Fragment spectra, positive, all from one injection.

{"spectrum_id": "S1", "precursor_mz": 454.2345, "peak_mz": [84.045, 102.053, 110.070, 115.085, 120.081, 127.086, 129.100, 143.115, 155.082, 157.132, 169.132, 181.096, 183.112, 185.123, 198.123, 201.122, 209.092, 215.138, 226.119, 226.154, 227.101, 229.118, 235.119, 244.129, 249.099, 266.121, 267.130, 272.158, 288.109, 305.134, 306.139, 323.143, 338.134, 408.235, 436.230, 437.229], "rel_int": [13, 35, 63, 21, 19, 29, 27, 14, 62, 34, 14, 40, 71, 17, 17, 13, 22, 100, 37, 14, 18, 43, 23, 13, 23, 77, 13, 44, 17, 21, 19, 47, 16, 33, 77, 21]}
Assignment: Small ions: 120.081 C8H10N+, 115.085 C5H11N2O+, 102.053 C4H8NO2+, 84.045 C4H6NO+. Formula: undetermined. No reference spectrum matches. Retention time: 3.1 min.

{"spectrum_id": "S2", "precursor_mz": 411.2592, "peak_mz": [98.093, 110.068, 112.110, 113.072, 120.080, 129.099, 139.121, 141.108, 141.137, 153.101, 154.105, 155.084, 156.077, 166.084, 169.132, 170.136, 181.096, 182.098, 183.147, 195.149, 197.126, 198.129, 199.108, 211.144, 213.091, 215.137, 216.141, 227.111, 229.155, 244.131, 252.168, 255.130, 280.164, 294.179, 298.175, 299.176], "rel_int": [6, 4, 8, 2, 3, 3, 7, 3, 10, 100, 7, 2, 2, 3, 51, 6, 30, 3, 5, 3, 41, 2, 6, 3, 2, 83, 9, 3, 3, 5, 2, 2, 3, 3, 43, 8], "ann": ["", "", "C7H14N+", "", "", "", "", "", "C8H17N2+", "C8H13N2O+", "", "", "", "", "C9H17N2O+", "", "C9H13N2O2+", "", "C10H19N2O+", "", "C10H17N2O2+", "", "C9H15N2O3+", "", "", "C10H19N2O3+", "", "", "", "", "", "", "", "", "C14H24N3O4+", ""]}
Assignment: Likely formula C20H34N4O5 ([M+H]+, ion C20H35N4O5+). Confidence 0.87. Retention time: 3.1 min.

{"spectrum_id": "S3", "precursor_mz": 411.2590, "peak_mz": [110.069, 112.111, 113.071, 129.100, 136.073, 141.136, 153.100, 154.102, 155.081, 159.112, 169.132, 181.095, 195.110, 197.126, 198.128, 199.107, 203.115, 211.144, 212.139, 215.138, 216.142, 226.120, 227.115, 229.155, 235.116, 244.165, 255.137, 267.118, 280.163, 295.108, 298.174, 299.175, 323.165, 328.162, 392.160, 411.259], "rel_int": [9, 10, 4, 9, 4, 16, 100, 8, 7, 3, 58, 33, 8, 46, 4, 8, 7, 5, 4, 98, 7, 4, 3, 3, 5, 4, 5, 7, 3, 3, 44, 9, 4, 6, 7, 4], "ann": ["", "C7H14N+", "", "", "", "", "C8H13N2O+", "", "C7H11N2O2+", "", "C9H17N2O+", "C9H13N2O2+", "C10H15N2O2+", "C10H17N2O2+", "", "C9H15N2O3+", "C12H15N2O+", "C11H19N2O2+", "", "C10H19N2O3+", "", "", "", "", "C11H15N4O2+", "C11H22N3O3+", "C17H19O2+", "", "", "", "C14H24N3O4+", "", "", "", "", "C20H35N4O5+ precursor"]}
Assignment: Likely formula C20H34N4O5 ([M+H]+, ion C20H35N4O5+). Confidence 0.85. Retention time: 3.2 min.

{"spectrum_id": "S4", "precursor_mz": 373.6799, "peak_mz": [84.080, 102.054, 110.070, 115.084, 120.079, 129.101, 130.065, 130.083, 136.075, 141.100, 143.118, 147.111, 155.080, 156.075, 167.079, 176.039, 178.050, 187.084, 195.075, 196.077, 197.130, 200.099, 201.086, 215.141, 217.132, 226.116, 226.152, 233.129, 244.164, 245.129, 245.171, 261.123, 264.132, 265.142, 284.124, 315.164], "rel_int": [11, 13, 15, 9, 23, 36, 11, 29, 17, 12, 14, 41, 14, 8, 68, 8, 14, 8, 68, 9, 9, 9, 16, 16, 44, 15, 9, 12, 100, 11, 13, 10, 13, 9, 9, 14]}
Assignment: Small ions: 147.111 C6H15N2O2+, 130.065 C9H8N+, 102.054 C4H8NO2+, 84.080 C5H10N+. Formula: undetermined. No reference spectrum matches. Retention time: 3.2 min.

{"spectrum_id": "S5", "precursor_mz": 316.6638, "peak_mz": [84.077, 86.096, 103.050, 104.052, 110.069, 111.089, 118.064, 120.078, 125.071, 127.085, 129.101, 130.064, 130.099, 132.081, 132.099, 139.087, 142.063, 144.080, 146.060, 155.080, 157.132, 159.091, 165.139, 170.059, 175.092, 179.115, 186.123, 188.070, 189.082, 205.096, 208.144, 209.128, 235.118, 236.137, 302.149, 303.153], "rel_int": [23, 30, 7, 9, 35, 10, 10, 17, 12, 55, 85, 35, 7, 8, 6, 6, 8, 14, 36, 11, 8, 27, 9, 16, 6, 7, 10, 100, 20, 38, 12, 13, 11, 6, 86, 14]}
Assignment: Small ions: 86.096 C5H12N+. Formula: undetermined. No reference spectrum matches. Retention time: 3.3 min.

{"spectrum_id": "S6", "precursor_mz": 431.2314, "peak_mz": [86.094, 101.068, 110.068, 120.077, 127.083, 129.100, 136.074, 150.056, 153.102, 157.132, 166.059, 173.127, 183.147, 185.126, 187.144, 198.116, 199.106, 201.107, 215.139, 226.119, 226.147, 227.106, 229.153, 244.128, 247.110, 248.112, 249.109, 269.109, 334.171], "rel_int": [5, 1, 2, 1, 1, 3, 1, 3, 3, 13, 1, 4, 1, 2, 1, 1, 3, 3, 2, 2, 1, 1, 2, 2, 100, 11, 5, 2, 1], "ann": ["", "", "", "", "", "", "", "", "", "C8H17N2O+", "", "", "", "", "", "", "", "", "", "", "", "", "", "", "C10H19N2O3S+", "", "C14H17O4+", "", ""]}
Assignment: [M+H]+ of C19H34N4O5S; a weak lead is CCC(C)C(NC(=O)C(C)N)C(=O)N1CCCC1C(=O)NC(CCSC)C(=O)O or something close to it. Likely class: Polypeptides. Confidence 0.51. Retention time: 3.3 min.
Structure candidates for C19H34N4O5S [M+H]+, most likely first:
CCC(C)C(NC(=O)C(C)N)C(=O)N1CCCC1C(=O)NC(CCSC)C(=O)O, p=0.35
CSCCC(NC(=O)C1CCCN1C(=O)C(CC(C)C)NC(=O)C(C)N)C(=O)O, p=0.18
not listed, p=0.47

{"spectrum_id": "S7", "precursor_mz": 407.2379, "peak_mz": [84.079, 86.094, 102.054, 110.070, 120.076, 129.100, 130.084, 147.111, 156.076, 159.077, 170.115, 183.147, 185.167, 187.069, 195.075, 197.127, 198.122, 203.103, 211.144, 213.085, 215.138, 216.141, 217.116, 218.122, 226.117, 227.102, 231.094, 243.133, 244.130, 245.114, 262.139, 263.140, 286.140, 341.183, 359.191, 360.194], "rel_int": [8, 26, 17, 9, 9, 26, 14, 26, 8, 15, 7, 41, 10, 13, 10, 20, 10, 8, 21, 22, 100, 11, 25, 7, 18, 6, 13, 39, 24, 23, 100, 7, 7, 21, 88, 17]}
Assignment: Small ions: 147.111 C6H15N2O2+, 102.054 C4H8NO2+, 84.079 C5H10N+. Candidate ion formulas, none certain: C18H35N2O8+ (84% of fragment height). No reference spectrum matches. Retention time: 3.3 min.

{"spectrum_id": "S8", "precursor_mz": 748.3699, "peak_mz": [116.069, 129.100, 147.111, 167.080, 185.090, 217.132, 218.135, 226.153, 227.156, 229.153, 230.158, 233.094, 244.164, 245.127, 245.167, 246.131, 261.088, 262.091, 263.138, 340.130, 358.141, 359.143, 363.135, 391.232, 392.238, 477.215, 488.285, 489.287, 490.292, 505.212, 506.215, 619.326, 620.332, 730.358, 731.362, 748.369], "rel_int": [2, 5, 7, 2, 5, 22, 3, 11, 2, 9, 2, 11, 100, 13, 13, 3, 23, 3, 2, 4, 11, 2, 2, 7, 1, 3, 40, 11, 2, 4, 1, 5, 1, 8, 4, 91], "ann": ["", "", "C6H15N2O2+", "", "C8H13N2O3+", "C13H17N2O+", "", "C11H20N3O2+", "", "C11H21N2O3+", "", "", "C11H22N3O3+", "C14H17N2O2+", "", "", "", "", "", "", "", "", "", "", "", "", "", "", "", "", "", "", "", "C35H52N7O8S+ (loss of H2O)", "", "C35H54N7O9S+ precursor"]}
Assignment: Likely CSCCC(NC(=O)C(N)CCC(=O)O)C(=O)N1CCCC1C(=O)NC(Cc1ccccc1)C(=O)N1CCCC1C(=O)NC(CCCCN)C(=O)O or a close isomer (C35H53N7O9S, [M+H]+). Likely class: Polypeptides. Confidence 0.76. Retention time: 3.4 min.
Structure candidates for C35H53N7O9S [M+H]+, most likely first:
CSCCC(NC(=O)C(N)CCC(=O)O)C(=O)N1CCCC1C(=O)NC(Cc1ccccc1)C(=O)N1CCCC1C(=O)NC(CCCCN)C(=O)O, p=0.76
not listed, p=0.24

{"spectrum_id": "S9", "precursor_mz": 813.4358, "peak_mz": [159.074, 183.148, 187.070, 199.107, 211.143, 212.145, 215.137, 217.117, 218.121, 228.169, 229.153, 244.129, 268.165, 286.138, 294.180, 300.153, 312.190, 313.194, 318.164, 319.168, 383.192, 387.186, 411.259, 496.276, 498.253, 510.293, 528.301, 529.304, 530.307, 569.329, 579.312, 597.323, 598.325, 599.327, 627.371, 813.437], "rel_int": [4, 21, 7, 6, 30, 3, 5, 46, 5, 4, 6, 5, 5, 11, 17, 4, 86, 14, 44, 7, 12, 7, 4, 13, 9, 7, 100, 26, 5, 7, 9, 66, 19, 5, 5, 31], "ann": ["", "C10H19N2O+", "C7H11N2O4+", "C9H15N2O3+", "C11H19N2O2+", "", "", "", "", "C11H22N3O2+", "C11H21N2O3+", "", "C13H22N3O3+", "", "C15H24N3O3+", "", "", "", "", "", "", "", "", "", "", "", "", "", "", "", "", "", "", "", "", "C36H61N8O13+ precursor"]}
Assignment: Likely formula C36H60N8O13 ([M+H]+, ion C36H61N8O13+). Confidence 0.81. Retention time: 3.4 min.

{"spectrum_id": "S10", "precursor_mz": 856.4421, "peak_mz": [155.080, 186.123, 213.159, 214.117, 229.153, 247.128, 256.128, 284.123, 285.127, 300.155, 301.151, 311.171, 369.213, 370.216, 383.192, 397.207, 398.210, 399.218, 468.281, 469.281, 480.207, 496.276, 497.235, 497.278, 582.322, 593.291, 610.320, 611.322, 625.319, 642.347, 643.329, 644.332, 645.335, 709.387, 710.393, 856.441], "rel_int": [5, 7, 2, 5, 2, 2, 3, 45, 6, 2, 2, 2, 16, 3, 2, 44, 9, 2, 6, 2, 2, 26, 6, 6, 2, 2, 13, 4, 4, 2, 100, 31, 6, 9, 3, 29], "ann": ["C7H11N2O2+", "C8H16N3O2+", "", "C9H16N3O3+", "", "", "", "", "", "", "", "", "", "", "", "", "", "", "", "", "", "", "", "", "", "", "", "", "", "", "", "", "", "", "", "C37H62N9O14+ precursor"]}
Assignment: Likely formula C37H61N9O14 ([M+H]+, ion C37H62N9O14+). Likely class: Carboxylic acids and derivatives. Confidence 0.85. Retention time: 3.5 min.
Structure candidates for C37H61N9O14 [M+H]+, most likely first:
CCC(C)C(NC(=O)C(CCC(=O)O)NC(=O)CNC(=O)C1CCCN1C(=O)C(NC(=O)C(N)CC(N)=O)C(C)C)C(=O)NC(C(=O)NC(CCC(=O)O)C(=O)O)C(C)C (in silico), p=0.07
CC(C)CC(NC(=O)C(CCC(=O)O)NC(=O)CNC(=O)C1CCCN1C(=O)C(NC(=O)C(N)CC(N)=O)C(C)C)C(=O)NC(C(=O)NC(CCC(=O)O)C(=O)O)C(C)C (in silico), p=0.04
not listed, p=0.89

{"spectrum_id": "S11", "precursor_mz": 619.2911, "peak_mz": [104.052, 120.078, 126.054, 130.049, 147.075, 167.115, 169.132, 183.147, 195.112, 206.097, 217.130, 226.117, 227.103, 229.153, 230.156, 244.128, 245.131, 251.120, 252.122, 279.114, 289.940, 324.155, 331.952, 341.181, 342.184, 343.186, 345.175, 376.168, 393.970, 413.978, 415.973, 455.985, 475.993, 477.987, 540.004, 558.015], "rel_int": [2, 1, 2, 1, 8, 1, 2, 1, 4, 3, 1, 3, 3, 13, 2, 66, 9, 13, 3, 6, 2, 3, 2, 100, 19, 2, 3, 2, 5, 3, 3, 4, 4, 8, 20, 7], "ann": ["", "", "", "", "C5H11N2O3+", "", "", "", "", "", "", "", "", "C11H21N2O3+", "", "C10H18N3O4+", "", "C13H19N2OS+", "", "", "", "", "", "", "", "", "", "", "", "", "", "", "", "", "", ""]}
Assignment: Likely formula C29H42N6O7S ([M+H]+, ion C29H43N6O7S+). Likely class: Polypeptides. Confidence 0.85. Retention time: 3.5 min.
Structure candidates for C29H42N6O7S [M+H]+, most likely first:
CSCCC(N)C(=O)NC(Cc1ccccc1)C(=O)N1CCCC1C(=O)N1CCCC1C(=O)NC(CCC(N)=O)C(=O)O (in silico), p=0.19
not listed, p=0.81

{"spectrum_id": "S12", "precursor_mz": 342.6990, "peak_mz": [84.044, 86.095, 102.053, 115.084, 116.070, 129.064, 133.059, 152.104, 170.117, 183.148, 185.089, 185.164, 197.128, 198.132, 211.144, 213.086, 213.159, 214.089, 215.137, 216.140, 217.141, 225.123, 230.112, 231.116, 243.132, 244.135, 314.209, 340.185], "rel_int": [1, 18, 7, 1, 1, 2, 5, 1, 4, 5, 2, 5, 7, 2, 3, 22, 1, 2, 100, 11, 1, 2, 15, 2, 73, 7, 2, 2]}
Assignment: Small ions: 102.053 C4H8NO2+, 86.095 C5H12N+. Formula: undetermined. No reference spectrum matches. Retention time: 3.7 min.

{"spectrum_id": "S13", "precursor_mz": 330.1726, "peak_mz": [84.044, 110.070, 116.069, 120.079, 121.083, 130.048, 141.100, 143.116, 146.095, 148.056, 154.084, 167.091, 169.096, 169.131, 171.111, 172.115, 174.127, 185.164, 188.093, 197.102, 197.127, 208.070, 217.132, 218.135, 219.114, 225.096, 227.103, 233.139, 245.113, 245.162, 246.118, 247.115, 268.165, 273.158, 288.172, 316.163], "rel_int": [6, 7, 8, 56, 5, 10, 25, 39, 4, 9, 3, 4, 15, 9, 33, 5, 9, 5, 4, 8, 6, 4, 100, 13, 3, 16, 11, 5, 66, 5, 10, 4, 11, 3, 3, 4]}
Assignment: Small ions: 174.127 C12H16N+, 116.069 C5H10NO2+, 84.044 C4H6NO+. Formula: undetermined. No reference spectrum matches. Retention time: 3.7 min.

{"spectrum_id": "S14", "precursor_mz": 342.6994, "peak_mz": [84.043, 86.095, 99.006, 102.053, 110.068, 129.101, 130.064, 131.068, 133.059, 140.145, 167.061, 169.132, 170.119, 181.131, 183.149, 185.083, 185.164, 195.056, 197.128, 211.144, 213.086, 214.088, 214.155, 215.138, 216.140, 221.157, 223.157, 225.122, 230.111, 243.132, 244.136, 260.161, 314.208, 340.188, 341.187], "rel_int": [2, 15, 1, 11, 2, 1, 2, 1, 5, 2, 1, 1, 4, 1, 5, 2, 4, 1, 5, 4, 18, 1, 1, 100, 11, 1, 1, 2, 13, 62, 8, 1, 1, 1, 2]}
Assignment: Small ions: 102.053 C4H8NO2+, 86.095 C5H12N+. Formula: undetermined. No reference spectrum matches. Retention time: 3.7 min.

{"spectrum_id": "S15", "precursor_mz": 805.3920, "peak_mz": [195.112, 226.118, 251.120, 279.114, 280.117, 313.151, 315.164, 323.170, 333.176, 351.201, 376.168, 410.203, 413.205, 428.212, 430.229, 431.233, 509.269, 527.281, 528.284, 529.286, 674.352, 805.390], "rel_int": [1, 5, 5, 5, 1, 1, 1, 5, 1, 1, 2, 3, 1, 4, 9, 1, 1, 100, 24, 4, 1, 10], "ann": ["", "C10H16N3O3+", "", "", "", "", "", "", "", "", "", "", "", "", "", "", "", "", "", "", "", "C37H57N8O10S+ precursor"]}
Assignment: Likely formula C37H56N8O10S ([M+H]+, ion C37H57N8O10S+). Confidence 0.86. Retention time: 3.7 min.
Structure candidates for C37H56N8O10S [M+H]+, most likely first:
CSCCC(N)C(=O)NC(Cc1ccccc1)C(=O)N1CCCC1C(=O)N1CCCC1C(=O)NC(CCC(N)=O)C(=O)NC(CO)C(=O)NC(C(=O)O)C(C)C (in silico), p=0.21
not listed, p=0.79

{"spectrum_id": "S16", "precursor_mz": 588.3026, "peak_mz": [116.069, 120.078, 122.069, 166.085, 167.089, 169.132, 170.136, 181.095, 183.148, 184.151, 197.127, 198.129, 199.106, 201.124, 209.090, 210.093, 211.142, 217.130, 227.102, 229.118, 229.152, 235.154, 263.139, 264.143, 298.176, 308.159, 326.170, 327.172, 351.199, 360.203, 374.169, 392.179, 393.185, 445.293, 473.284, 588.301], "rel_int": [3, 6, 3, 25, 2, 84, 9, 21, 20, 2, 71, 9, 4, 2, 22, 3, 15, 3, 3, 4, 3, 10, 100, 15, 4, 3, 55, 10, 2, 2, 9, 10, 2, 3, 7, 21], "ann": ["", "", "", "C9H12NO2+", "", "C9H17N2O+", "", "C9H13N2O2+", "C10H19N2O+", "", "C10H17N2O2+", "", "", "", "C10H13N2O3+", "", "C11H19N2O2+", "", "", "", "", "", "C14H19N2O3+", "", "", "", "C15H24N3O5+", "", "", "", "C19H24N3O5+", "", "", "", "", "C29H42N5O8+ precursor"]}
Assignment: Likely CC(C)C(NC(=O)C1CCCN1)C(=O)NC(CCC(=O)O)C(=O)N1CCCC1C(=O)NC(Cc1ccccc1)C(=O)O or a close isomer (C29H41N5O8, [M+H]+). Likely class: Polypeptides. Confidence 0.79. Retention time: 3.7 min.
Structure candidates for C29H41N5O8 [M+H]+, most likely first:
CC(C)C(NC(=O)C1CCCN1)C(=O)NC(CCC(=O)O)C(=O)N1CCCC1C(=O)NC(Cc1ccccc1)C(=O)O, p=0.79
not listed, p=0.21

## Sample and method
Source: Staphylococcus aureus
Mass spectrometer: impact
Method: positive polarity, MS2
Time: 1.0 h
Medium: CA-MHB
Strain: LAC
Project: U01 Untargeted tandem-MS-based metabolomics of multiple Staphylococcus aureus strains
